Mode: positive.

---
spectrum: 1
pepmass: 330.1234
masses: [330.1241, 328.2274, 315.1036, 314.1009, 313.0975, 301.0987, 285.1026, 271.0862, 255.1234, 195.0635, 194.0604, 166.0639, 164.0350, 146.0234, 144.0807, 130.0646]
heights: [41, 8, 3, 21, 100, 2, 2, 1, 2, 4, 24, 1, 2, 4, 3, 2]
ion: ["precursor", null, null, null, "C20H13N2O2+", null, null, null, null, null, "C13H8NO+", null, null, null, null, null]
Call: Ion formula probably C20H16N3O2+. Estimated probability 0.78. It comes off at 407 s.
Chance of each structure for C20H15N3O2 [M+H]+: N-(2-carbamoylphenyl)-3H-benzo[e]indole-2-carboxamide, NC(=O)c1ccccc1NC(=O)c1cc2c(ccc3ccccc32)[nH]1: 0.24 | something else: 0.76

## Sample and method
Organism or sample type: Smenospongia (sponge)
Preparation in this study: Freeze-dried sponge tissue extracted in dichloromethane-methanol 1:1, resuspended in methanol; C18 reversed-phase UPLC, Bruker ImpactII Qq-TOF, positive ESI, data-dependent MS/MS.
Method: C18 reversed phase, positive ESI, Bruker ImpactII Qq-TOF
Material: frozen sponge tissue
Extract: dichloromethane-methanol (1:1)
Setting: Florida Keys
Data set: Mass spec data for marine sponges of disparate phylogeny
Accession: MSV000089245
